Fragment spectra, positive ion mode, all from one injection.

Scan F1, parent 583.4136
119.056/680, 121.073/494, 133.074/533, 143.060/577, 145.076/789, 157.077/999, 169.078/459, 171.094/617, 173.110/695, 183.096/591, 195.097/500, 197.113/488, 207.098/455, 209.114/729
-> Fragments with one fitting formula: 145.076 C9H9N2+, 143.060 C9H7N2+. tR 494 s.

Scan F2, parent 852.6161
71.049/51 <C4H7O+>, 85.067/90, 113.103/61, 127.120/48, 141.139/47, 184.052/101, 415.313/53, 425.295/75, 428.312/70 <C20H47NO6P+>, 665.588/114 <C45H77O3+>, 666.590/62, 667.604/999 <C45H79O3+>, 668.607/413, 669.606/85
-> Tentative composition C48H87NO9P+. Confidence 0.52. tR 517 s.

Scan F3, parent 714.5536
184.052/999 <C12H8O2+•>, 185.054/45, 233.210/44, 250.239/65, 262.238/643 <C14H32NO3+>, 263.242/112, 280.250/67, 325.264/55, 516.474/166, 517.476/46, 518.489/44, 534.486/67, 535.489/48 <C38H63O+>, 696.541/41 <C40H74NO8+>
-> Likely the lipid HexCer 34:2;O3 (C40H75NO9, [M+H]+). Confidence 0.75. tR 544 s.

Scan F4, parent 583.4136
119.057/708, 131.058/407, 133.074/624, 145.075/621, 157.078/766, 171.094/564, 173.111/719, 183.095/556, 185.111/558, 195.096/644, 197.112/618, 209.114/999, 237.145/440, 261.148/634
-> No confident match or formula. tR 507 s.

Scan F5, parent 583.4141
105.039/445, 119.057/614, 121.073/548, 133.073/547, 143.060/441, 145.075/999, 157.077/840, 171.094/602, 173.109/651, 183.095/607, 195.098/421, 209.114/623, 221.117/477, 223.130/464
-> Fragments with one fitting formula: 143.060 C9H7N2+. tR 496 s.

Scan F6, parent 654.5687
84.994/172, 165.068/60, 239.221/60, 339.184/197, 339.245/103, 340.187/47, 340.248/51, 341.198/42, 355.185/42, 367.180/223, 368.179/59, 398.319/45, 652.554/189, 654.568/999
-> No confident match or formula. tR 503 s.

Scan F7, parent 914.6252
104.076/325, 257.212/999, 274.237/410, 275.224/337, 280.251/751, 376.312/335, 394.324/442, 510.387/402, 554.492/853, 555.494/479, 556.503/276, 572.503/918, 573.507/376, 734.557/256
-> Unknown. tR 525 s.

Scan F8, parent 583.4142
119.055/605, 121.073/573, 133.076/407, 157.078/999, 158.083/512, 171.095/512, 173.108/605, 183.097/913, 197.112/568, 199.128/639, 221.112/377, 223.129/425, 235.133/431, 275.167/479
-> Fragments with one fitting formula: 173.108 C11H13N2+, 133.076 C8H9N2+. tR 509 s.

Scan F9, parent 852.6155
85.068/71, 99.084/40, 127.121/41, 184.052/144, 253.274/42, 415.313/56, 425.293/44, 428.310/82, 665.588/135 <C45H77O3+>, 666.589/45, 667.603/999 <C45H79O3+>, 668.607/499, 669.610/133, 793.497/45
-> Tentative composition C48H87NO9P+. Confidence 0.52. tR 521 s.

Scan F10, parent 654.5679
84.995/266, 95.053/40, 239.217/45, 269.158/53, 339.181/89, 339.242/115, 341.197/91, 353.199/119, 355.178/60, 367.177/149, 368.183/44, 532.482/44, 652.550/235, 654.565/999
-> Not annotated. tR 497 s.

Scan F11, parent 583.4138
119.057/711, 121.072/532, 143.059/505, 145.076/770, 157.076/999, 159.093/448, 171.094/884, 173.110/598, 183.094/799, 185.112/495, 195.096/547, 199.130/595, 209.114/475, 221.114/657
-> Fragments with one fitting formula: 157.076 C10H9N2+, 145.076 C9H9N2+. tR 489 s.

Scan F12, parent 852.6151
85.067/102, 99.085/56, 113.103/52, 141.138/57, 169.174/55, 184.052/119, 415.314/86, 425.300/58, 428.307/64, 665.584/150, 666.590/60, 667.602/999 <C45H79O3+>, 668.609/653 <C41H83NO3P+>, 669.610/107
-> Tentative composition C48H87NO9P+. Confidence 0.52. tR 516 s.

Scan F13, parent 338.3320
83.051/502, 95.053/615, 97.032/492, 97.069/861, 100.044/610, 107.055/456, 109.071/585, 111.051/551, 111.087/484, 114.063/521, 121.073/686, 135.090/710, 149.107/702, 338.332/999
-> Unassigned. tR 523 s.

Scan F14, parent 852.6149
113.102/46, 127.119/51, 155.154/55, 169.170/60, 184.052/112, 327.315/41, 415.311/46, 425.297/54, 428.308/66, 665.586/123, 666.588/62, 667.603/999 <C45H79O3+>, 668.607/443, 669.606/94
-> Tentative composition C48H87NO9P+. Confidence 0.52. tR 523 s.

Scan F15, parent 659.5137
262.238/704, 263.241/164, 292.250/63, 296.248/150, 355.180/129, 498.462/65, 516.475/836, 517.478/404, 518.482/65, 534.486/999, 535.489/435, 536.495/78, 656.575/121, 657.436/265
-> Tentative formulas, best first: C36H72N2O6P+ 0.86. The first would be C36H71N2O6P as [M+H]+. Assuming C36H72N2O6P+: assigned ions: 534.486 C34H64NO3+, 262.238 C14H32NO3+. tR 526 s.

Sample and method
Source: Sarcophyton glaucum
Instrument: maXis
Sample: material: soft coral tissue, dried; latitude and longitude as deposited: 7.54 N, 134.47 E; method: C18 reverse phase, ESI positive, maXis; genotype: clade F; extract: dichloromethane-methanol (1:1)
Title: Sarcophyton coral samples from Palau
